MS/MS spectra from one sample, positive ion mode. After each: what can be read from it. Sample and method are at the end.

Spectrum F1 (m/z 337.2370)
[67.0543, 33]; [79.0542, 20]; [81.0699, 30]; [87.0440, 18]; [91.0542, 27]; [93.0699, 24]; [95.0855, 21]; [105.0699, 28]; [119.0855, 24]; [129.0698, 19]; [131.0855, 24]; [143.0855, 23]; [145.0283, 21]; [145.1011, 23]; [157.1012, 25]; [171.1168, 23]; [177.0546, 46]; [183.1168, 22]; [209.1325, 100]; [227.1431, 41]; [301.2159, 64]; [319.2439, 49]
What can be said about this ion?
C20H33O4+; most likely C20H32O4 as [M+H]+. No structure assigned. Estimated probability 0.74. RT = 2.6 min.
Fragment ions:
- m/z 67.0543 C5H7+
- m/z 79.0542 C6H7+
- m/z 81.0699 C6H9+
- m/z 87.0440 C4H7O2+
- m/z 91.0542 C7H7+
- m/z 93.0699 C7H9+
- m/z 95.0855 C7H11+
- m/z 105.0699 C8H9+
- m/z 119.0855 C9H11+
- m/z 129.0698 C10H9+
- m/z 131.0855 C10H11+
- m/z 143.0855 C11H11+
- m/z 145.0283 C9H5O2+
- m/z 145.1011 C11H13+
- m/z 157.1012 C12H13+
- m/z 171.1168 C13H15+
- m/z 177.0546 C10H9O3+
- m/z 183.1168 C14H15+
- m/z 301.2159 C20H29O2+ (2 H2O lost)

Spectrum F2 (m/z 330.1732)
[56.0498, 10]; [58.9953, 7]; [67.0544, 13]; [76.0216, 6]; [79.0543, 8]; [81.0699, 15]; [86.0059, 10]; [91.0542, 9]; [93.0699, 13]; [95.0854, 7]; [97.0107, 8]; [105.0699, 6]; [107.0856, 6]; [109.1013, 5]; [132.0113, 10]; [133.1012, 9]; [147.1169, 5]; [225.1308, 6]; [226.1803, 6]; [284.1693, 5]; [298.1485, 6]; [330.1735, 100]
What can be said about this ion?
Composition C16H28NO4S+; not identified further. A better scan would help confirm this. Estimated probability 0.93. RT = 2.6 min.
Fragment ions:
- m/z 56.0498 C3H6N+
- m/z 58.9953 C2H3S+
- m/z 67.0544 C5H7+
- m/z 76.0216 C2H6NS+
- m/z 79.0543 C6H7+
- m/z 81.0699 C6H9+
- m/z 86.0059 C3H4NS+
- m/z 91.0542 C7H7+
- m/z 93.0699 C7H9+
- m/z 95.0854 C7H11+
- m/z 97.0107 C5H5S+
- m/z 105.0699 C8H9+
- m/z 107.0856 C8H11+
- m/z 109.1013 C8H13+
- m/z 132.0113 C4H6NO2S+
- m/z 133.1012 C10H13+
- m/z 147.1169 C11H15+
- m/z 225.1308 C13H21OS+
- m/z 226.1803 C13H24NO2+
- m/z 330.1735 precursor

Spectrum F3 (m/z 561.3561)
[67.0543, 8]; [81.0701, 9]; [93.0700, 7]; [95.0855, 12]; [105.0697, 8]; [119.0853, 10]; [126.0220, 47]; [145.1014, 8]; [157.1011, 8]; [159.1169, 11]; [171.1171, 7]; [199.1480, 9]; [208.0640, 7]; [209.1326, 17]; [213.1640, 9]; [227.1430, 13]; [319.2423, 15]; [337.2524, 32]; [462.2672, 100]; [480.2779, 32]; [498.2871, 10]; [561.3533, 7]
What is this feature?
C28H53N2O7S+; most likely C28H49NO7S as [M+NH4]+. No structure assigned. Likely class: Steroids and steroid derivatives. Estimated probability 0.85. RT = 2.6 min.
Fragment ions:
- m/z 67.0543 C5H7+
- m/z 81.0701 C6H9+
- m/z 93.0700 C7H9+
- m/z 95.0855 C7H11+
- m/z 105.0697 C8H9+
- m/z 119.0853 C9H11+
- m/z 126.0220 C2H8NO3S+
- m/z 145.1014 C11H13+
- m/z 157.1011 C12H13+
- m/z 159.1169 C12H15+
- m/z 171.1171 C13H15+
- m/z 199.1480 C15H19+
- m/z 208.0640 C7H14NO4S+
- m/z 213.1640 C16H21+
- m/z 227.1430 C16H19O+
- m/z 319.2423 C16H35N2O2S+
- m/z 337.2524 C16H37N2O3S+
- m/z 462.2672 C26H40NO4S+ (C2H13NO3 lost)
- m/z 480.2779 C26H42NO5S+ (C2H11NO2 lost)
- m/z 498.2871 C26H44NO6S+ (C2H9NO lost)
- m/z 561.3533 precursor
Chance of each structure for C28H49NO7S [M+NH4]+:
- 0.07 CCOC1CCC2(C)C(C1)CC(O)C1C2CC(O)C2(C)C(C(C)CCC(=O)NCCS(=O)(=O)O)CCC12 (in silico)
- 0.06 CCOC1CC2CC(O)CCC2(C)C2CC(O)C3(C)C(C(C)CCC(=O)NCCS(=O)(=O)O)CCC3C12 (in silico)
- 0.87 not listed

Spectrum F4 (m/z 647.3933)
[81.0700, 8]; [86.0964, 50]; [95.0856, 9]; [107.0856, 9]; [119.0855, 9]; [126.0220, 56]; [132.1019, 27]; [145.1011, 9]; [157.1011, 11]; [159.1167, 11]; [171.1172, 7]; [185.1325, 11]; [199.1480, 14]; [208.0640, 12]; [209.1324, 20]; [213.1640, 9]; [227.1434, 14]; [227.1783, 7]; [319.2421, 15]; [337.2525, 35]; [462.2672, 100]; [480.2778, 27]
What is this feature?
Small ions: 171.1172 C13H15+, 159.1167 C12H15+, 157.1011 C12H13+, 145.1011 C11H13+, 132.1019 C6H14NO2+, 119.0855 C9H11+, 107.0856 C8H11+, 95.0856 C7H11+, 86.0964 C5H12N+, 81.0700 C6H9+. No confident formula. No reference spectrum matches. RT = 2.6 min

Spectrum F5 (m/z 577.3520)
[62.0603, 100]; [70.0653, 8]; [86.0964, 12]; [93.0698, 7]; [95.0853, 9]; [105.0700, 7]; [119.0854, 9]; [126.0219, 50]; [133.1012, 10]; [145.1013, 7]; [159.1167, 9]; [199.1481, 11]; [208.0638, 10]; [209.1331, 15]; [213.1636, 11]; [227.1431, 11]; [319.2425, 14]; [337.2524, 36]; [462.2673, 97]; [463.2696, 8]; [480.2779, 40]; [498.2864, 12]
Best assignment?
Best ion formula, uncertain: C28H53N2O8S+. Estimated probability 0.69. RT = 2.6 min.
Fragment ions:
- m/z 62.0603 C2H8NO+
- m/z 70.0653 C4H8N+
- m/z 86.0964 C5H12N+
- m/z 93.0698 C7H9+
- m/z 95.0853 C7H11+
- m/z 105.0700 C8H9+
- m/z 119.0854 C9H11+
- m/z 126.0219 C2H8NO3S+
- m/z 133.1012 C10H13+
- m/z 145.1013 C11H13+
- m/z 159.1167 C12H15+
- m/z 199.1481 C15H19+
- m/z 208.0638 C7H14NO4S+
- m/z 209.1331 C16H17+
- m/z 213.1636 C16H21+
- m/z 227.1431 C16H19O+
- m/z 319.2425 C16H35N2O2S+
- m/z 337.2524 C16H37N2O3S+
- m/z 462.2673 C26H40NO4S+
- m/z 480.2779 C26H42NO5S+ (C2H11NO3 lost)
Chance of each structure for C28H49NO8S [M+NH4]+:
- 0.12 CC(CCC(=O)NCCS(=O)(=O)O)C1CCC2C3C(O)CC4CC(OCCO)CCC4(C)C3CC(O)C12C (in silico)
- 0.88 not listed

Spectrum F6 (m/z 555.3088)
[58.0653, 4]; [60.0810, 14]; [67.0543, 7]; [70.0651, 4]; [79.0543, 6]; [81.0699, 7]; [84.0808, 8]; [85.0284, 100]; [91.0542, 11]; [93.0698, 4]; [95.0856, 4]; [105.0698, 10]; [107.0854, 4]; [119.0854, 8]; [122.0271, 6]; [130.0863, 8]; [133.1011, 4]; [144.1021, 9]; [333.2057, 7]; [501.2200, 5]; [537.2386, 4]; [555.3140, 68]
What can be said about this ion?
Small ions: 144.1021 C7H14NO2+, 130.0863 C6H12NO2+, 119.0854 C9H11+, 105.0698 C8H9+, 91.0542 C7H7+, 85.0284 C4H5O2+, 84.0808 C5H10N+, 81.0699 C6H9+, 79.0543 C6H7+, 67.0543 C5H7+, 60.0810 C3H10N+. Ranked ion formulas (unconfirmed): C28H47N2O7S+ (score 0.17, explains 93%). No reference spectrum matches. RT = 2.7 min

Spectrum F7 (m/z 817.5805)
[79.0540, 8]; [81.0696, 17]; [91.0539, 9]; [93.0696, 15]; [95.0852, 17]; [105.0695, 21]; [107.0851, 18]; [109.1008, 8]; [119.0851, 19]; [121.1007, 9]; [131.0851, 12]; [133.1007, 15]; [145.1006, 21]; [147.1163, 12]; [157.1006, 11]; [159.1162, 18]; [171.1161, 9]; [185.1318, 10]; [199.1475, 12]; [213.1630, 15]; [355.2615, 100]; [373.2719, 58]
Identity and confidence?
Composition C48H81O10+; not identified further. Likely class: Steroids and steroid derivatives. Estimated probability 1.00. RT = 2.7 min.
Fragment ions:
- m/z 79.0540 C6H7+
- m/z 81.0696 C6H9+
- m/z 91.0539 C7H7+
- m/z 93.0696 C7H9+
- m/z 95.0852 C7H11+
- m/z 105.0695 C8H9+
- m/z 107.0851 C8H11+
- m/z 109.1008 C8H13+
- m/z 119.0851 C9H11+
- m/z 121.1007 C9H13+
- m/z 131.0851 C10H11+
- m/z 133.1007 C10H13+
- m/z 145.1006 C11H13+
- m/z 147.1163 C11H15+
- m/z 157.1006 C12H13+
- m/z 159.1162 C12H15+
- m/z 171.1161 C13H15+
- m/z 185.1318 C14H17+
- m/z 199.1475 C15H19+
- m/z 213.1630 C16H21+
Chance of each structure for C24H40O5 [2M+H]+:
- 0.30 cholic acid, CC(CCC(=O)O)C1CCC2C3C(O)CC4CC(O)CCC4(C)C3CC(O)C12C
- 0.70 not listed

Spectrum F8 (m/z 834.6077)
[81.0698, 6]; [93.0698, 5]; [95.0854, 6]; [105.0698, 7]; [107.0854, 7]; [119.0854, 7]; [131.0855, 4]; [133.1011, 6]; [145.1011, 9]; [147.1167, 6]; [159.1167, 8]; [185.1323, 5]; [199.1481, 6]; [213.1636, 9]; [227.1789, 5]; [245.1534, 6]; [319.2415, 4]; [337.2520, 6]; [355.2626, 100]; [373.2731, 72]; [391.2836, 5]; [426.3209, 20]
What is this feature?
[2M+NH4]+ of C24H40O5; best candidate, uncertain: cholic acid, CC(CCC(=O)O)C1CCC2C3C(O)CC4CC(O)CCC4(C)C3CC(O)C12C. Likely class: Steroids and steroid derivatives. This ion alone may not settle the call. Estimated probability 0.50. RT = 2.7 min.
Fragment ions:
- m/z 81.0698 C6H9+
- m/z 93.0698 C7H9+
- m/z 95.0854 C7H11+
- m/z 105.0698 C8H9+
- m/z 107.0854 C8H11+
- m/z 119.0854 C9H11+
- m/z 131.0855 C10H11+
- m/z 133.1011 C10H13+
- m/z 145.1011 C11H13+
- m/z 147.1167 C11H15+
- m/z 159.1167 C12H15+
- m/z 185.1323 C14H17+
- m/z 199.1481 C15H19+
- m/z 213.1636 C16H21+
- m/z 227.1789 C17H23+
- m/z 245.1534 C16H21O2+
- m/z 319.2415 C24H31+
- m/z 337.2520 C24H33O+
- m/z 355.2626 C24H35O2+
- m/z 373.2731 C24H37O3+
- m/z 391.2836 C24H39O4+
- m/z 426.3209 C24H44NO5+

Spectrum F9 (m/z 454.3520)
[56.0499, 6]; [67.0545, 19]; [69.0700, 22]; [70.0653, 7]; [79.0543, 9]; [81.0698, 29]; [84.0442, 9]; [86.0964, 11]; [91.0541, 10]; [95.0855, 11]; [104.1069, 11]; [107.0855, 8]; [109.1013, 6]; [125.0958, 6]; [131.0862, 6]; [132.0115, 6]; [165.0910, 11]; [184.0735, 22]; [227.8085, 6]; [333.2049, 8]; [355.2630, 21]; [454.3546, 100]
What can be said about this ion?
Small ions: 125.0958 C8H13O+, 109.1013 C8H13+, 107.0855 C8H11+, 104.1069 C5H14NO+, 95.0855 C7H11+, 91.0541 C7H7+, 86.0964 C5H12N+, 84.0442 C4H6NO+, 81.0698 C6H9+, 79.0543 C6H7+, 70.0653 C4H8N+, 69.0700 C5H9+, 67.0545 C5H7+, 56.0499 C3H6N+. No confident formula. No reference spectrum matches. RT = 2.7 min

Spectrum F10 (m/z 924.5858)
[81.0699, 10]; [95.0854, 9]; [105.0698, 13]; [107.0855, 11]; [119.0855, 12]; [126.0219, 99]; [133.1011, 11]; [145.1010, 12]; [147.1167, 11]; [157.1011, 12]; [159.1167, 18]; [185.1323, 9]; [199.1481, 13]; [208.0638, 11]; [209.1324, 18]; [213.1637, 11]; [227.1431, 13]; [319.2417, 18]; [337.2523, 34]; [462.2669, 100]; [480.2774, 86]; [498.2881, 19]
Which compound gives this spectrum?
Small ions: 159.1167 C12H15+, 157.1011 C12H13+, 147.1167 C11H15+, 145.1010 C11H13+, 133.1011 C10H13+, 119.0855 C9H11+, 107.0855 C8H11+, 105.0698 C8H9+, 95.0854 C7H11+, 81.0699 C6H9+. No confident formula. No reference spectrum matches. RT = 2.7 min

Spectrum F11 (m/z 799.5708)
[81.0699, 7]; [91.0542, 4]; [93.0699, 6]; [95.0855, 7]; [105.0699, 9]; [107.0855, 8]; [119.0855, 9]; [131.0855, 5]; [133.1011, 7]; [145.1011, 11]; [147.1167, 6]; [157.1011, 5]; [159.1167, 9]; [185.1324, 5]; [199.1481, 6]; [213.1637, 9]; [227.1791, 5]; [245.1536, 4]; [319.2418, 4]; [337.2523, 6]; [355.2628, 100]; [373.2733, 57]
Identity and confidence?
Small ions: 159.1167 C12H15+, 147.1167 C11H15+, 145.1011 C11H13+, 133.1011 C10H13+, 119.0855 C9H11+, 107.0855 C8H11+, 105.0699 C8H9+, 95.0855 C7H11+, 93.0699 C7H9+, 81.0699 C6H9+. No confident formula. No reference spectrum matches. RT = 2.7 min

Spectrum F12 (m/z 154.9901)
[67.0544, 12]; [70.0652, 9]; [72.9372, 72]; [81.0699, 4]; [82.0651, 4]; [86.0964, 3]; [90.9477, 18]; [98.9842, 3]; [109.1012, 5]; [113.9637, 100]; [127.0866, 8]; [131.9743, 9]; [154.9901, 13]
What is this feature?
Likely iron adduct ion: FeC4H7N2O+. Estimated probability 0.91. RT = 2.7 min

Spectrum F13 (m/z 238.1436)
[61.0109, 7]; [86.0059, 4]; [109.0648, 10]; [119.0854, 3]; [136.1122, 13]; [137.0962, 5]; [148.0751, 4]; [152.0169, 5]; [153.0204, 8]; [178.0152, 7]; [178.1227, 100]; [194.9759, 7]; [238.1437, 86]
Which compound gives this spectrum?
C13H20NO3+; most likely C13H19NO3 as [M+H]+. No structure assigned. Estimated probability 0.84. RT = 2.7 min.
Fragment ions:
- m/z 109.0648 C7H9O+
- m/z 136.1122 C9H14N+
- m/z 137.0962 C9H13O+
- m/z 178.1227 C11H16NO+ (C2H4O2 lost)
- m/z 238.1437 precursor

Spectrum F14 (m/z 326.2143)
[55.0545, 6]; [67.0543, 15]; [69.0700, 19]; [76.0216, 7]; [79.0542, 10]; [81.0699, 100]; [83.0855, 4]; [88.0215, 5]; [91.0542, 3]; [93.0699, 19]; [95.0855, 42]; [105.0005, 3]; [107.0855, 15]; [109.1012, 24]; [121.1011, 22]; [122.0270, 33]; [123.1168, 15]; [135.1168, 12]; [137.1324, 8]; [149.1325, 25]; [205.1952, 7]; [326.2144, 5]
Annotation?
[M+H]+ of C18H31NO2S, probably S-farnesylcysteine, CC(C)=CCCC(C)=CCCC(C)=CCSCC(N)C(=O)O. Likely class: Prenol lipids. Estimated probability 0.70. RT = 2.7 min.
Fragment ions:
- m/z 55.0545 C4H7+ from *C=C(C)C
- m/z 67.0543 C5H7+
- m/z 69.0700 C5H9+ from *CC=C(C)C
- m/z 76.0216 C2H6NS+
- m/z 79.0542 C6H7+
- m/z 81.0699 C6H9+
- m/z 88.0215 C3H6NS+
- m/z 93.0699 C7H9+
- m/z 95.0855 C7H11+
- m/z 107.0855 C8H11+
- m/z 109.1012 C8H13+
- m/z 121.1011 C9H13+
- m/z 122.0270 C3H8NO2S+
- m/z 123.1168 C9H15+ from *C=C(C)CCC=C(C)C
- m/z 135.1168 C10H15+
- m/z 137.1324 C10H17+ from *CC=C(C)CCC=C(C)C
- m/z 149.1325 C11H17+
- m/z 205.1952 C15H25+ from *CC=C(C)CCC=C(C)CCC=C(C)C
- m/z 326.2144 precursor
Chance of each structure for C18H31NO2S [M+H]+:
- 0.70 S-farnesylcysteine, CC(C)=CCCC(C)=CCCC(C)=CCSCC(N)C(=O)O
- 0.08 CC(C)=CCCC(C)=CCCC(C)=CCNC(CS)C(=O)O
- 0.22 not listed

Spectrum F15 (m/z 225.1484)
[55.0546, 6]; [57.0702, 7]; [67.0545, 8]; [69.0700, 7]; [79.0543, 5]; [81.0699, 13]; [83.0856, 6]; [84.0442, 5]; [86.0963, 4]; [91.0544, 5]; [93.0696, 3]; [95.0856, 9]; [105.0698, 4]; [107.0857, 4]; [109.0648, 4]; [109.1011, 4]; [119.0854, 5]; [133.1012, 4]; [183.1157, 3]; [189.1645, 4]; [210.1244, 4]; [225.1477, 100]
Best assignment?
Small ions: 133.1012 C10H13+, 119.0854 C9H11+, 109.1011 C8H13+, 109.0648 C7H9O+, 107.0857 C8H11+, 105.0698 C8H9+, 95.0856 C7H11+, 93.0696 C7H9+, 91.0544 C7H7+, 86.0963 C5H12N+, 83.0856 C6H11+, 81.0699 C6H9+, 79.0543 C6H7+, 69.0700 C5H9+, 67.0545 C5H7+, 57.0702 C4H9+, 55.0546 C4H7+. No confident formula. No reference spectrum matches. RT = 2.8 min

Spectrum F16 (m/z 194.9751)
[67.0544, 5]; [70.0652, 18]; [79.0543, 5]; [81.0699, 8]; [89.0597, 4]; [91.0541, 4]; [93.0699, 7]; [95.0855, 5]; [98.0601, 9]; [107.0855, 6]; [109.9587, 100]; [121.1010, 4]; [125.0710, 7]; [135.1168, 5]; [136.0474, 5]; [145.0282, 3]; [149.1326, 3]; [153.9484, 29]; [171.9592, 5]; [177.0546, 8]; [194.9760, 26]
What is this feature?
No confident formula. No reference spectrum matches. RT = 2.8 min

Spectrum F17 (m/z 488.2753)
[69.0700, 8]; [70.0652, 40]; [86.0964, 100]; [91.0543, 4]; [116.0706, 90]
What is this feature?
Best ion formula, uncertain: C26H38N3O6+. Likely class: Carboxylic acids and derivatives. Estimated probability 0.88. RT = 2.8 min.
Fragment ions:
- m/z 69.0700 C5H9+
- m/z 70.0652 C4H8N+
- m/z 86.0964 C5H12N+
- m/z 116.0706 C5H10NO2+

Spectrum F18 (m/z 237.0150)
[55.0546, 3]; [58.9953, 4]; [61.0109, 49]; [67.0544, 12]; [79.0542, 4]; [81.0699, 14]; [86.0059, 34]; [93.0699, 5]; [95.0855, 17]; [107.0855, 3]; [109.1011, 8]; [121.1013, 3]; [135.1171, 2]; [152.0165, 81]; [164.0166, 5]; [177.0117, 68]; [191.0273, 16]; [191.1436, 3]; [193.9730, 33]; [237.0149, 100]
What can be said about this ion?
[M+H]+ of C10H8N2OS2; best candidate, uncertain: 2-(4,5-dihydro-1,3-thiazol-2-yl)-1,3-benzothiazol-6-ol, Oc1ccc2nc(C3=NCCS3)sc2c1. Likely class: Benzothiazoles. Estimated probability 0.51. RT = 2.8 min.
Fragment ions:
- m/z 58.9953 C2H3S+
- m/z 61.0109 C2H5S+
- m/z 79.0542 C6H7+
- m/z 86.0059 C3H4NS+
- m/z 152.0165 C7H6NOS+ (C3H3NS lost)
- m/z 164.0166 C8H6NOS+ (C2H3NS lost)
- m/z 177.0117 C8H5N2OS+ (C2H4S lost)
- m/z 191.0273 C9H7N2OS+ (CH2S lost)
- m/z 237.0149 precursor
Chance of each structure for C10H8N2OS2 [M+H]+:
- 0.51 2-(4,5-dihydro-1,3-thiazol-2-yl)-1,3-benzothiazol-6-ol, Oc1ccc2nc(C3=NCCS3)sc2c1
- 0.04 2-(4,5-dihydro-1,3-thiazol-2-yl)-1,2-benzothiazol-3-one, O=c1c2ccccc2sn1C1=NCCS1
- 0.04 2-(4,5-dihydro-1,3-thiazol-2-yl)-1,3-benzothiazol-4-ol, Oc1cccc2sc(C3=NCCS3)nc12
- 0.41 not listed

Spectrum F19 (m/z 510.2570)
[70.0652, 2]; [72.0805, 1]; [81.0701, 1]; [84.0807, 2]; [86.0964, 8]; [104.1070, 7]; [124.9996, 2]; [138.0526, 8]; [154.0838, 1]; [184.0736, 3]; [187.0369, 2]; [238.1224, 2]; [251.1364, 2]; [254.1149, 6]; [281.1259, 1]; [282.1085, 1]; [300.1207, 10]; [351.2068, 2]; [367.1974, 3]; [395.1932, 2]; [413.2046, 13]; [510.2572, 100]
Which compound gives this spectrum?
C26H37N3NaO6+; most likely C26H37N3O6 as [M+Na]+. No structure assigned. Estimated probability 0.80. RT = 2.8 min.
Fragment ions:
- m/z 70.0652 C4H8N+
- m/z 72.0805 C4H10N+
- m/z 81.0701 C6H9+
- m/z 84.0807 C5H10N+
- m/z 86.0964 C5H12N+
- m/z 104.1070 C5H14NO+
- m/z 138.0526 C5H9NNaO2+
- m/z 154.0838 C6H13NNaO2+
- m/z 184.0736 C10H11NNaO+
- m/z 187.0369 C9H8NaO3+
- m/z 238.1224 C16H16NO+
- m/z 251.1364 C11H20N2NaO3+
- m/z 254.1149 C14H17NNaO2+
- m/z 281.1259 C15H18N2NaO2+
- m/z 282.1085 C12H16N3O5+
- m/z 300.1207 C15H19NNaO4+
- m/z 351.2068 C22H27N2O2+
- m/z 395.1932 C21H28N2NaO4+
- m/z 413.2046 C21H30N2NaO5+ (C5H7NO lost)
- m/z 510.2572 precursor

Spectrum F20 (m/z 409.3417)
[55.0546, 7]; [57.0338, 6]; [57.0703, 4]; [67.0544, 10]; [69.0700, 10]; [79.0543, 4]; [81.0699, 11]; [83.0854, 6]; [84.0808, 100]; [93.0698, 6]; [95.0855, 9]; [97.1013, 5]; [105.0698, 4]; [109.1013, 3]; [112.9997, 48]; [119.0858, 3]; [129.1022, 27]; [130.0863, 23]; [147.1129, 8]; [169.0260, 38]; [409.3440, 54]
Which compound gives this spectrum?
Likely the lipid FA 18:2 amide of lysine (C24H44N2O3, [M+H]+). Estimated probability 0.72. RT = 2.8 min.
Fragment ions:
- m/z 55.0546 C4H7+
- m/z 57.0338 C3H5O+
- m/z 67.0544 C5H7+
- m/z 69.0700 C5H9+
- m/z 81.0699 C6H9+
- m/z 83.0854 C6H11+
- m/z 84.0808 C5H10N+
- m/z 93.0698 C7H9+
- m/z 95.0855 C7H11+
- m/z 97.1013 C7H13+
- m/z 105.0698 C8H9+
- m/z 129.1022 C6H13N2O+
- m/z 130.0863 C6H12NO2+
- m/z 147.1129 C6H15N2O2+
- m/z 409.3440 precursor

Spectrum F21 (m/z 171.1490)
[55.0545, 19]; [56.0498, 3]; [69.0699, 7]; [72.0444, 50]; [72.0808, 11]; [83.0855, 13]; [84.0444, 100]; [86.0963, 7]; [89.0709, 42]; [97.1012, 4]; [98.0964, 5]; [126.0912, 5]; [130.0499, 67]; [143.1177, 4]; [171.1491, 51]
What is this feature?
Best ion formula, uncertain: C9H19N2O+. Estimated probability 0.57. RT = 2.8 min.
Fragment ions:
- m/z 55.0545 C4H7+
- m/z 69.0699 C5H9+
- m/z 72.0444 C3H6NO+ (C6H13N lost)
- m/z 72.0808 C4H10N+ (C5H9NO lost)
- m/z 83.0855 C6H11+ (C3H8N2O lost)
- m/z 84.0444 C4H6NO+ (C5H13N lost)
- m/z 86.0963 C5H12N+ (C4H7NO lost)
- m/z 89.0709 C3H9N2O+ (C6H10 lost)
- m/z 98.0964 C6H12N+ (C3H7NO lost)
- m/z 126.0912 C7H12NO+ (C2H7N lost)
- m/z 171.1491 precursor

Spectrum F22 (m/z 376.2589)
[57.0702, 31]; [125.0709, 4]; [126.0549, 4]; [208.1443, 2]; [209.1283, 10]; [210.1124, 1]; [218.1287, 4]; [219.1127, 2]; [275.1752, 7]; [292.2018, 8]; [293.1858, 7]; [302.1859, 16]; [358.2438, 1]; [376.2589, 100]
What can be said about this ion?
[M+H]+ of C21H33N3O3, probably CC(C)(C)C(=O)Nc1cc(NC(=O)C(C)(C)C)cc(NC(=O)C(C)(C)C)c1. Likely class: Benzene and substituted derivatives. Estimated probability 0.75. RT = 2.8 min.
Fragment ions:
- m/z 57.0702 C4H9+ from *C(C)(C)C
- m/z 125.0709 C6H9N2O+
- m/z 126.0549 C6H8NO2+
- m/z 208.1443 C11H18N3O+
- m/z 209.1283 C11H17N2O2+
- m/z 218.1287 C12H16N3O+
- m/z 219.1127 C12H15N2O2+
- m/z 275.1752 C16H23N2O2+ from *c1cc(NC(=O)C(C)(C)C)cc(NC(=O)C(C)(C)C)c1
- m/z 292.2018 C16H26N3O2+ from *Nc1cc(NC(=O)C(C)(C)C)cc(NC(=O)C(C)(C)C)c1
- m/z 293.1858 C16H25N2O3+ (C5H9N lost)
- m/z 302.1859 C17H24N3O2+ (C4H10O lost)
- m/z 376.2589 precursor
Chance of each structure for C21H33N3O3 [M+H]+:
- 0.75 CC(C)(C)C(=O)Nc1cc(NC(=O)C(C)(C)C)cc(NC(=O)C(C)(C)C)c1
- 0.25 not listed

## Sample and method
Sample origin: Mus musculus
Acquired on: Q Exactive
Setting: ileum
Distance from anus: 10 cm
Method: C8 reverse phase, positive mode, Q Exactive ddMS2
Time: 12 days post infection
Material: small intestine tissue
Health: Chagas disease
Treatment: Trypanosoma cruzi infection
Project: Mice GIMap Small-Intestine Positive
Accession: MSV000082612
